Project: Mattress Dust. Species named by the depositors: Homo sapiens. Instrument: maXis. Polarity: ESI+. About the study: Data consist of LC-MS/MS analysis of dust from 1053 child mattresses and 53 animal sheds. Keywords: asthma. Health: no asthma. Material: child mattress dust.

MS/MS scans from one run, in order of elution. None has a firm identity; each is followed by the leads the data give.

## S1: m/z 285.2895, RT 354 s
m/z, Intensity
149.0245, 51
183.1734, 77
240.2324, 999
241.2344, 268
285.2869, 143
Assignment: Likely N-[3-(Dimethylamino)propyl]dodecanamide, CCCCCCCCCCCC(=O)NCCCN(C)C or a close isomer (C17H36N2O, [M+H]+). Class: Fatty Acyls. Estimated probability 0.90.
Structure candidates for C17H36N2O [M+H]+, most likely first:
N-[3-(Dimethylamino)propyl]dodecanamide, CCCCCCCCCCCC(=O)NCCCN(C)C: 90%
something else: 10%
Peak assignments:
183.1734 = C12H23O+ loss of C5H14N2
240.2324 = C15H30NO+ loss of C2H7N
285.2869 = C17H37N2O+ precursor

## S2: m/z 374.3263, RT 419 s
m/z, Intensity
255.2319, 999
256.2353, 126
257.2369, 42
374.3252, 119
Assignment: Tentatively bis(2-hydroxyethyl)-methyl-(2-tetradecanoyloxyethyl)azanium, CCCCCCCCCCCCCC(=O)OCC[N+](C)(CCO)CCO or a related isomer (C21H44NO4, [M]+). Estimated probability 0.60.
Structure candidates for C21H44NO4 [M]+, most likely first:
bis(2-hydroxyethyl)-methyl-(2-tetradecanoyloxyethyl)azanium, CCCCCCCCCCCCCC(=O)OCC[N+](C)(CCO)CCO: 60%
something else: 40%
Peak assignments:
255.2319 = C16H31O2+ loss of C5H13NO2
374.3252 = C21H44NO4+ precursor

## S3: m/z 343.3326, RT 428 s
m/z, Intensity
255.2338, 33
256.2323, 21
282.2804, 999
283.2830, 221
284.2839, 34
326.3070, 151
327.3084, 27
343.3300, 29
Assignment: Ion C20H43N2O2+, likely [M+H]+ of C20H42N2O2; structure open. Estimated probability 0.99.
Structure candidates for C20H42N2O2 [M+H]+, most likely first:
N-[2-(2-hydroxyethylamino)ethyl]hexadecanamide, CCCCCCCCCCCCCCCC(=O)NCCNCCO: 30%
CCCCCCCCCCCCCCCC(=O)N(CCN)CCO (in silico): 9%
something else: 61%
Peak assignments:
282.2804 = C18H36NO+ loss of C2H7NO
326.3070 = C20H40NO2+ loss of NH3
343.3300 = C20H43N2O2+ precursor

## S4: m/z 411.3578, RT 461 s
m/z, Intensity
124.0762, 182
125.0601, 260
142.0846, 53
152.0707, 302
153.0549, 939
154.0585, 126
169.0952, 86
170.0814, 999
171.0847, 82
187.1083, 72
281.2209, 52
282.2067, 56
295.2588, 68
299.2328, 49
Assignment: Ion formula probably C24H47N2O3+. This ion alone may not settle the call. Estimated probability 0.71.
Peak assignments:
124.0762 = C7H10NO+
125.0601 = C7H9O2+
142.0846 = C7H12NO2+
152.0707 = C8H10NO2+
153.0549 = C8H9O3+
169.0952 = C8H13N2O2+
170.0814 = C8H12NO3+
187.1083 = C8H15N2O3+
281.2209 = C16H29N2O2+ loss of C8H18O
282.2067 = C16H28NO3+ loss of C8H19N
299.2328 = C16H31N2O3+ loss of C8H16

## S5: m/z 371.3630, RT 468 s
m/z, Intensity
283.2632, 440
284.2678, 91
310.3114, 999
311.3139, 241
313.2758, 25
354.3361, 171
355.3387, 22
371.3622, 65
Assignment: Ion C22H47N2O2+, likely [M+H]+ of C22H46N2O2; structure open. Estimated probability 0.99.
Structure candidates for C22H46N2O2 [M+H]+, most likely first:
N-[2-(2-hydroxyethylamino)ethyl]octadecanamide, CCCCCCCCCCCCCCCCCC(=O)NCCNCCO: 30%
N-(2-aminoethyl)-N-(2-hydroxyethyl)octadecanamide, CCCCCCCCCCCCCCCCCC(=O)N(CCN)CCO: 3%
something else: 67%
Peak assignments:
283.2632 = C18H35O2+ loss of C4H12N2
310.3114 = C20H40NO+ loss of C2H7NO
354.3361 = C22H44NO2+ loss of NH3
371.3622 = C22H47N2O2+ precursor

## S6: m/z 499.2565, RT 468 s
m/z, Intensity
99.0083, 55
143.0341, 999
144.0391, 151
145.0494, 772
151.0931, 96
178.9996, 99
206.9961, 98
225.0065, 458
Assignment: Tentatively CCCCCCCCCCCCOCCOCCOCCOC(=O)CC(C(=O)O)S(=O)(=O)O or a related isomer (C22H42O10S, [M+H]+). Class: Fatty Acyls. Estimated probability 0.61.
Structure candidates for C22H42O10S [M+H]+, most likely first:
CCCCCCCCCCCCOCCOCCOCCOC(=O)CC(C(=O)O)S(=O)(=O)O: 61%
something else: 39%
Peak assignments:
99.0083 = C4H3O3+
143.0341 = C6H7O4+
145.0494 = C6H9O4+
178.9996 = C5H7O5S+
206.9961 = C6H7O6S+
225.0065 = C6H9O7S+

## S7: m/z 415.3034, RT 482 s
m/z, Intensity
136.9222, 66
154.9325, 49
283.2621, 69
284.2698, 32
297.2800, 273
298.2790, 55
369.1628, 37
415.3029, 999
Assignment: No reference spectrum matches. Formula candidates: C23H43O6+ (52% of fragment height). Neutral losses: C5H8O4 to 283.2621.

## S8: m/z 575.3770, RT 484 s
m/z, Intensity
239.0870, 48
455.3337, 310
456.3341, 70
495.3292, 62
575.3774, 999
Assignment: Tentatively CCCCCCCCCCCC(=O)OCCOCCOCCOCCOCCOCCOCCOCCO or a related isomer (C28H56O10, [M+Na]+). This ion alone may not settle the call. Estimated probability 0.65.
